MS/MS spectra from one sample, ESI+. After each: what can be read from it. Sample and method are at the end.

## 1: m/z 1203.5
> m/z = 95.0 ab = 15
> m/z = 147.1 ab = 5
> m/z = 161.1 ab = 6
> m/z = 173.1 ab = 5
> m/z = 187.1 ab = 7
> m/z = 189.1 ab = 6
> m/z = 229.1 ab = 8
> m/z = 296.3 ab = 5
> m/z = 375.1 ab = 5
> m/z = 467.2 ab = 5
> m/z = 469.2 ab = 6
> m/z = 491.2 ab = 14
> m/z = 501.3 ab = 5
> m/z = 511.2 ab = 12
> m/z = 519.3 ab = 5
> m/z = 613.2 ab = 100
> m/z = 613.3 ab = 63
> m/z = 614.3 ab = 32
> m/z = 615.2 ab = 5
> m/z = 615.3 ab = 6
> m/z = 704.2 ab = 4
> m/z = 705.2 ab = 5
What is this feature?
The ion is C60H76NaO24+. Another ion of the same compound would help confirm this. Elutes at 222 s.

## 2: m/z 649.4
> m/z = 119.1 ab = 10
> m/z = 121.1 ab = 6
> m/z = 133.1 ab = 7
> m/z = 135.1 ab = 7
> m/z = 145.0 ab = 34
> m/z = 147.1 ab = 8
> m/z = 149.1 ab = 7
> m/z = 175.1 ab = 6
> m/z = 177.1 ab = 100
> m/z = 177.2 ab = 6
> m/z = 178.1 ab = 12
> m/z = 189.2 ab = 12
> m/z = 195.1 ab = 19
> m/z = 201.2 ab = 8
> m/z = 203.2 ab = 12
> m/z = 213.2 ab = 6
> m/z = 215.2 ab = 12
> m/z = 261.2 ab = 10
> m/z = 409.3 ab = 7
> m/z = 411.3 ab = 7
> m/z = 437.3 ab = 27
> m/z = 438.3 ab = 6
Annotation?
[M+H]+ of C40H56O7; a weak lead is Eucalyptolic acid, COc1cc(C=CC(=O)OC2C(O)CC3(C)C(CCC4(C)C3CC=C3C5CC(C)(C)CCC5(C(=O)O)CCC34C)C2(C)C)ccc1O or something close to it. Likely class: Prenol lipids. Confidence 0.52. Elutes at 264 s.

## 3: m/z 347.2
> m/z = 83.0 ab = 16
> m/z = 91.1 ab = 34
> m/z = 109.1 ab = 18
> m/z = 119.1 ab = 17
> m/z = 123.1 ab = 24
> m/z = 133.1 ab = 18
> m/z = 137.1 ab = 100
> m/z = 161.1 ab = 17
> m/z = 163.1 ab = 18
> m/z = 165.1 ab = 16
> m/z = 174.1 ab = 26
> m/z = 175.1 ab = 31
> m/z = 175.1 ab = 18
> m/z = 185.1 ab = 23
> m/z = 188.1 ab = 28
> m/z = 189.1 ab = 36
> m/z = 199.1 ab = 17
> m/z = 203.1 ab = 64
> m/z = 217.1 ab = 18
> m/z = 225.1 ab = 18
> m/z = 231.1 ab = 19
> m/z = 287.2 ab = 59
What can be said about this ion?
Ion formula probably C20H27O5+. Confidence 0.63. Elutes at 240 s.
Structure candidates for C20H26O5 [M+H]+, most likely first: 2,4-O-Dimethylzearalenone, COc1cc2c(c(OC)c1)C(=O)OC(C)CCCC(=O)CCCC=C2: 0.20 | none of these: 0.80

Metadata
Instrument: Maxis II HD Bruker q-TOF
Run type: standard
Dataset: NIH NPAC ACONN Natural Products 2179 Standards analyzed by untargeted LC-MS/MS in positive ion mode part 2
